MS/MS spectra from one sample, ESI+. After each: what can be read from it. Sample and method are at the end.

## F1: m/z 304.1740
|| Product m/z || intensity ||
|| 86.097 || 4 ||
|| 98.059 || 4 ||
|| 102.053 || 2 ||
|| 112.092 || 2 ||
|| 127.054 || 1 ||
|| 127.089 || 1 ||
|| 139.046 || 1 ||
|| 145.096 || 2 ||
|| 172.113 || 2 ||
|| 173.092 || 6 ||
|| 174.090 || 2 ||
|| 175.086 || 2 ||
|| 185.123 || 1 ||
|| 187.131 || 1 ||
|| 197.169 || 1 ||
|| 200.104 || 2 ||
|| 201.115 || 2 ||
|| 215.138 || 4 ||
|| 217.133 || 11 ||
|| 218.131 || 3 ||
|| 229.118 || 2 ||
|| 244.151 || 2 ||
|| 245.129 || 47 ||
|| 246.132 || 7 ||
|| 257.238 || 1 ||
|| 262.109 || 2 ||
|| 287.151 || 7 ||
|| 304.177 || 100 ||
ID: Likely N=C(N)NCCCC1NC(=O)C(Cc2ccccc2)NC1=O or a close isomer (C15H21N5O2, [M+H]+). Likely class: Carboxylic acids and derivatives. tR 1.7 min.
Peak formulas, by exact mass: 304.177: precursor; 287.151: C15H19N4O2+ loss of NH3; 245.129: C14H17N2O2+ loss of CH5N3; 172.113: C12H14N+; 86.097: C5H12N+
Chance of each structure for C15H21N5O2 [M+H]+: N=C(N)NCCCC1NC(=O)C(Cc2ccccc2)NC1=O (72%); none of these (28%)

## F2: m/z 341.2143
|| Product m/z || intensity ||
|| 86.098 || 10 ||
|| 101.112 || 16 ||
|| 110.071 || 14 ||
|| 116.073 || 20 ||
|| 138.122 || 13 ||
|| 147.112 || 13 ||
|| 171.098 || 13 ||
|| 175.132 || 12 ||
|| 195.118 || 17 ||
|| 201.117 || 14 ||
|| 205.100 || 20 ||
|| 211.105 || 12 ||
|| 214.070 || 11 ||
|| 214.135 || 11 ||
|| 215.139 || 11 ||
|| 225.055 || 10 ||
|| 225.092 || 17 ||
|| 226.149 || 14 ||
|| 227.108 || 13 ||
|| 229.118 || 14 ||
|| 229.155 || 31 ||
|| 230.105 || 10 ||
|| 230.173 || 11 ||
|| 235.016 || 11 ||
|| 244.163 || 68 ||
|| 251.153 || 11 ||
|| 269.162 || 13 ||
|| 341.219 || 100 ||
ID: By mass alone: 147.112 C6H15N2O2+, 86.098 C5H12N+. No formula scored well. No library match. tR 1.8 min.

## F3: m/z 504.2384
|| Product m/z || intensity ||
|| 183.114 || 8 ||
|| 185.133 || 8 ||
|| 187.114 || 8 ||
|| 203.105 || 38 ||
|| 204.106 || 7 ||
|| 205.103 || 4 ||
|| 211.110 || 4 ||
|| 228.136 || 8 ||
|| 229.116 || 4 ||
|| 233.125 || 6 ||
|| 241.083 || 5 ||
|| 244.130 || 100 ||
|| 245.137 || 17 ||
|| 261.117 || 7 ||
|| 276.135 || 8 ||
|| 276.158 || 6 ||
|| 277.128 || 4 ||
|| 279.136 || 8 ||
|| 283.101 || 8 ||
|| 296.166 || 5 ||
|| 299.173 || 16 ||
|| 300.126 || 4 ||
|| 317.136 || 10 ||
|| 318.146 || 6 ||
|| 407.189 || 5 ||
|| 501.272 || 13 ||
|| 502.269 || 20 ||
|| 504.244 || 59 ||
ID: Ion C24H34N5O7+, likely [M+H]+ of C24H33N5O7; structure open. This scan alone may not settle the call. tR 1.8 min.
Peak formulas, by exact mass: 504.244: precursor; 318.146: C16H20N3O4+; 300.126: C17H18NO4+; 296.166: C19H22NO2+; 276.135: C14H18N3O3+; 261.117: C16H13N4+; 244.130: C10H18N3O4+; 241.083: C10H13N2O5+; 233.125: C8H17N4O4+; 229.116: C5H17N4O6+; 203.105: C8H15N2O4+; 185.133: C14H17+; 183.114: C9H15N2O2+
Chance of each structure for C24H33N5O7 [M+H]+: NC(=O)CCC(NC(=O)C1CCCN1C(=O)C(Cc1ccc(O)cc1)NC(=O)C1CCCN1)C(=O)O (in silico) (17%); none of these (83%)

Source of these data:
Instrument: maXis
Preparation in this study: Mouse samples and SA113 culture extracts (EtOAc/CHCl3 or MeOH) analysed by LC-MS on a maXis qTOF instrument.
Sample: strain: SA113; run type: medium control; extract: methanol
Project: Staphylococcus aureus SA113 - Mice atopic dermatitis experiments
